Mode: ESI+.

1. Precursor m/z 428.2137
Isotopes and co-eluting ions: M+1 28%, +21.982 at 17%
> {70.065, 100} C4H8N+
> {86.060, 29} C4H8NO+
> {127.087, 14} C6H11N2O+
> {171.077, 11} C7H11N2O3+
> {141.103, 10} C7H13N2O+
> {155.081, 10} C7H11N2O2+
> {143.081, 10} C6H11N2O2+
> {258.145, 7} C11H20N3O4+
> {169.098, 6} C8H13N2O2+
> {84.081, 6} C5H10N+
> {226.119, 5} C10H16N3O3+
> {268.130, 5}
> {248.921, 5}
> {281.830, 5}
> {424.315, 4}
Call: Likely formula C18H29N5O7 ([M+H]+, ion C18H30N5O7+). Likely class: Polypeptides. Eluted at 9.2 min. CE 50.

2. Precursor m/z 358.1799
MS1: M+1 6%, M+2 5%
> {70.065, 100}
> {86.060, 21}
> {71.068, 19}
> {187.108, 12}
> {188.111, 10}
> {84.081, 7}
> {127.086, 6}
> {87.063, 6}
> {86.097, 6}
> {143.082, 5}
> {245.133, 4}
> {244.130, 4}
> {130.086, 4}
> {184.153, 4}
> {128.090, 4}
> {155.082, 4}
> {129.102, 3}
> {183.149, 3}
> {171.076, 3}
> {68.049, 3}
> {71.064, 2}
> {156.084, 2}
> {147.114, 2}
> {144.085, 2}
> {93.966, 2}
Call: Likely formula C15H24N4O6 ([M+H]+, ion C15H25N4O6+). The selected precursor is its M+1 isotope peak. Eluted at 9.3 min. CE 50.

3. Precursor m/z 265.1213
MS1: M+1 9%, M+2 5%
> {72.081, 100} C4H10N+
> {166.053, 66} C5H12NO3S+ (C5H9NO lost)
> {74.023, 53} C2H4NO2+
> {130.050, 24} C5H8NO3+
> {56.049, 21} C3H6N+
> {84.044, 17} C4H6NO+
> {75.026, 15}
> {201.123, 15} C9H17N2O3+ (CH4OS lost)
> {55.054, 13} C4H7+
> {149.026, 9} C5H9O3S+
> {102.055, 8} C4H8NO2+
> {166.086, 3}
> {120.080, 3}
> {265.122, 3} C10H21N2O4S+ precursor
> {110.071, 1}
> {74.060, 1}
Call: Tentatively CC(C)C(N)C(=O)NC(CC[S+](C)[O-])C(=O)O or a related isomer (C10H20N2O4S, [M+H]+). Likely class: Carboxylic acids and derivatives. Eluted at 9.2 min. CE 50.
Structure candidates for C10H20N2O4S [M+H]+, most likely first: CC(C)C(N)C(=O)NC(CC[S+](C)[O-])C(=O)O, p=65%; none of these, p=35%

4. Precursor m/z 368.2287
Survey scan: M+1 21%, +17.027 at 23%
> {110.071, 100} C5H8N3+
> {156.077, 69} C6H10N3O2+
> {86.096, 45} C5H12N+
> {72.081, 23} C4H10N+
> {70.065, 12} C4H8N+
> {185.164, 6} C10H21N2O+
> {74.024, 6} C2H4NO2+
> {255.146, 5} C11H19N4O3+
> {71.069, 5}
> {168.049, 5}
> {83.060, 4} C4H7N2+
> {95.060, 4} C5H7N2+
> {173.129, 4}
> {56.049, 4}
> {158.082, 4}
> {111.075, 4}
> {69.070, 3}
> {55.054, 3}
> {74.060, 3}
> {93.045, 2}
> {75.026, 2}
> {58.065, 2}
> {157.079, 2}
Call: Likely formula C17H29N5O4 ([M+H]+, ion C17H30N5O4+). Likely class: Polypeptides. Eluted at 9.2 min. CE 50.
Structure candidates for C17H29N5O4 [M+H]+, most likely first: CCC(C)C(N)C(=O)NC(C(=O)NC(Cc1cnc[nH]1)C(=O)O)C(C)C, p=30%; CC(C)CC(N)C(=O)NC(C(=O)NC(Cc1cnc[nH]1)C(=O)O)C(C)C, p=3%; none of these, p=67%

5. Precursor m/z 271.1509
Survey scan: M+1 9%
> {195.076, 100}
> {153.066, 78} C7H9N2O2+
> {125.071, 49} C6H9N2O+
> {212.104, 30} C9H14N3O3+ (CH5N3 lost)
> {271.152, 22} C10H19N6O3+ precursor
> {70.065, 19} C4H8N+
> {181.097, 12}
> {110.060, 12} C6H8NO+
> {254.123, 11}
> {98.060, 8} C5H8NO+
> {110.071, 6} C5H8N3+
> {71.049, 6} C4H7O+
> {108.068, 6}
> {82.065, 6} C5H8N+
Call: Likely formula C10H18N6O3 ([M+H]+, ion C10H19N6O3+). Likely class: Carboxylic acids and derivatives. Eluted at 9.3 min. CE 50.

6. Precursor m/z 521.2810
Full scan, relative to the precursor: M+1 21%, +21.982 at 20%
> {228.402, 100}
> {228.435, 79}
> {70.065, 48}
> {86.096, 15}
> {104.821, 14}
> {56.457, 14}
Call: The ion is C22H41N4O10+. This ion alone may not settle the call. Much of the strong signal is not assigned to this ion. Eluted at 9.3 min. CE 50.

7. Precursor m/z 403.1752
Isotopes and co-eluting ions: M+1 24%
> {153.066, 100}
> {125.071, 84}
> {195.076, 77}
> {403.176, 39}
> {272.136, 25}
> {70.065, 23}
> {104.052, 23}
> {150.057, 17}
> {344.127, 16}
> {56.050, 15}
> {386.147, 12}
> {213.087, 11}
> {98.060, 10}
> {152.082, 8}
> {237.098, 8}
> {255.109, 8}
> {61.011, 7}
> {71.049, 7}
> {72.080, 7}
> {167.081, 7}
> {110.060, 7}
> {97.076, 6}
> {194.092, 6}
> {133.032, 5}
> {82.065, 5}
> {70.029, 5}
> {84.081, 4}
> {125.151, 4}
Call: By mass alone: 167.081 C8H11N2O2+, 153.066 C7H9N2O2+, 152.082 C7H10N3O+, 125.071 C6H9N2O+, 110.060 C6H8NO+, 98.060 C5H8NO+, 97.076 C5H9N2+, 72.080 C4H10N+, 71.049 C4H7O+, 70.065 C4H8N+, 56.050 C3H6N+. Formula candidates: C15H27N6O5S+ (score 0.48, explains 91%); C23H23N4O3+ (score 0.22, explains 70%). Eluted at 9.3 min. CE 50.

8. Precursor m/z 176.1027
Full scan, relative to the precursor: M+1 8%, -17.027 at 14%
> {71.049, 100} C4H7O+
> {130.097, 89} C5H12N3O+ (CH2O2 lost)
> {176.103, 64} C6H14N3O3+ precursor
> {60.056, 33}
> {70.065, 30} C4H8N+
> {134.081, 10} C5H12NO3+ (CH2N2 lost)
> {99.044, 8} C5H7O2+ (CH7N3O lost)
> {88.076, 7} C4H10NO+ (C2H4N2O2 lost)
> {43.054, 6} C3H7+
> {117.055, 6} C5H9O3+ (CH5N3 lost)
> {41.038, 4} C3H5+
> {43.029, 3}
> {43.018, 3}
> {116.158, 2}
> {112.075, 2}
> {45.033, 2}
Call: Tentatively 5-Guanidino-2-hydroxypentanoic acid, N=C(N)NCCCC(O)C(=O)O (C6H13N3O3, [M+H]+). Eluted at 9.2 min. CE 50.
Structure candidates for C6H13N3O3 [M+H]+, most likely first: 5-Guanidino-2-hydroxypentanoic acid, N=C(N)NCCCC(O)C(=O)O, p=63%; none of these, p=37%

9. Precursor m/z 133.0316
> {87.026, 100} C4H7S+ (CH2O2 lost)
> {61.011, 89} C2H5S+ (C3H4O2 lost)
> {87.100, 40}
> {133.032, 34} C5H9O2S+ precursor
> {44.979, 27} CHS+ (C4H8O2 lost)
> {87.063, 27}
> {85.028, 16} C4H5O2+ (CH4S lost)
> {58.995, 10} C2H3S+ (C3H6O2 lost)
> {57.033, 9} C3H5O+ (C2H4OS lost)
> {86.096, 9}
> {44.049, 8}
> {85.011, 7} C4H5S+ (CH4O2 lost)
> {53.039, 7} C4H5+ (CH4O2S lost)
> {74.990, 6} C2H3OS+ (C3H6O lost)
> {69.053, 6}
> {86.060, 5}
> {72.003, 5}
> {105.036, 5} C4H9OS+ (CO lost)
> {75.026, 4} C3H7S+ (C2H2O2 lost)
> {85.035, 4}
> {77.005, 4} C2H5OS+ (C3H4O lost)
> {105.000, 3}
Call: Ion formula probably C5H9O2S+. The spectrum may be mixed. Eluted at 9.3 min. CE 50.

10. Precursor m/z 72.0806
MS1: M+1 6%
> {55.054, 100} C4H7+ (NH3 lost)
> {72.081, 88} C4H10N+ precursor
> {57.057, 14}
> {56.050, 1}
> {53.039, 1}
Call: The ion is C4H10N+. Possibly formed in the source. Eluted at 9.2 min. CE 50.

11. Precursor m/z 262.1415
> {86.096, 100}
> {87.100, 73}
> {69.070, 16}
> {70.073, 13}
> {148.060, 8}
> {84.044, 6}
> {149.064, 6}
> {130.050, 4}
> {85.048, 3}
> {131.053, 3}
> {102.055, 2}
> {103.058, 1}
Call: By mass alone: 148.060 C5H10NO4+, 86.096 C5H12N+, 84.044 C4H6NO+, 69.070 C5H9+. The spectrum may be mixed. Eluted at 9.2 min. CE 50.

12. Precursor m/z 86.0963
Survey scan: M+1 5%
> {86.096, 100} C5H12N+ precursor
> {44.049, 82} C2H6N+ (C3H6 lost)
> {68.049, 35}
> {69.070, 33} C5H9+ (NH3 lost)
> {41.038, 29} C3H5+ (C2H7N lost)
> {43.054, 18} C3H7+ (C2H5N lost)
> {58.065, 15} C3H8N+ (C2H4 lost)
> {57.057, 8}
> {42.034, 4} C2H4N+ (C3H8 lost)
> {56.049, 2}
> {69.033, 2}
Call: Likely formula C5H11N ([M+H]+, ion C5H12N+). Eluted at 9.2 min. CE 50.
Structure candidates for C5H11N [M+H]+, most likely first: pentan-2-imine, CCCC(C)=N, p=13%; 2-methylbutan-1-imine, CCC(C)C=N, p=3%; none of these, p=84%

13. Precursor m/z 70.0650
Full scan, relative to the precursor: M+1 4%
> {70.065, 100} C4H8N+ precursor
> {43.054, 1} C3H7+ (HCN lost)
> {68.049, 1}
> {41.039, 1} C3H5+ (CH3N lost)
Call: The ion is C4H8N+. Eluted at 9.2 min. CE 50.

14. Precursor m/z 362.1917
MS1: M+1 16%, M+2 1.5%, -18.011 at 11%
> {74.060, 100} C3H8NO+
> {203.103, 84} C8H15N2O4+
> {84.044, 79} C4H6NO+
> {86.096, 67} C5H12N+
> {140.070, 60} C7H10NO2+
> {102.055, 43} C4H8NO2+
> {56.049, 38} C3H6N+
> {101.071, 27} C4H9N2O+
> {112.075, 21} C6H10NO+
> {197.128, 19} C10H17N2O2+
> {168.065, 18} C8H10NO3+
> {185.092, 18} C8H13N2O3+
> {231.097, 16} C9H15N2O5+
> {132.102, 15} C6H14NO2+
> {243.134, 14} C11H19N2O4+
> {187.144, 12} C9H19N2O2+
> {58.065, 10} C3H8N+
> {85.028, 9} C4H5O2+
> {158.081, 8} C7H12NO3+
> {69.070, 7} C5H9+
> {124.076, 6} C7H10NO+
> {129.066, 6} C5H9N2O2+
> {159.077, 5} C6H11N2O3+
> {170.045, 5} C7H8NO4+
> {57.033, 4} C3H5O+
> {142.086, 4}
> {167.082, 4}
> {283.128, 4}
Call: Tentatively Thr-Glu-Ile, CCC(C)C(NC(=O)C(CCC(=O)O)NC(=O)C(N)C(C)O)C(=O)O or a related isomer (C15H27N3O7, [M+H]+). Eluted at 9.2 min. CE 50.
Structure candidates for C15H27N3O7 [M+H]+, most likely first: Thr-Glu-Ile, CCC(C)C(NC(=O)C(CCC(=O)O)NC(=O)C(N)C(C)O)C(=O)O, p=17%; Thr-Ile-Glu, CCC(C)C(NC(=O)C(N)C(C)O)C(=O)NC(CCC(=O)O)C(=O)O, p=3%; none of these, p=80%

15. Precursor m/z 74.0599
> {74.060, 100} C3H8NO+ precursor
> {56.049, 62} C3H6N+ (H2O lost)
> {57.033, 33} C3H5O+ (NH3 lost)
> {59.626, 4}
> {66.492, 4}
> {49.459, 3}
> {47.056, 3}
Call: Likely formula C3H7NO ([M+H]+, ion C3H8NO+). Eluted at 9.2 min. CE 50.
Structure candidates for C3H7NO [M+H]+, most likely first: Propanamide, CCC(N)=O, p=35%; 2-aminoprop-2-en-1-ol, C=C(N)CO, p=11%; Aminoacetone, CC(=O)CN, p=11%; N-Methylacetamide, CNC(C)=O, p=9%; none of these, p=34%

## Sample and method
Species: Escherichia coli
Mass spectrometer: Thermo Orbitrap Exploris 240
Treatment: untreated growth control
Strain: clinical isolate
Material: culture supernatant
Time: 4 h
Study: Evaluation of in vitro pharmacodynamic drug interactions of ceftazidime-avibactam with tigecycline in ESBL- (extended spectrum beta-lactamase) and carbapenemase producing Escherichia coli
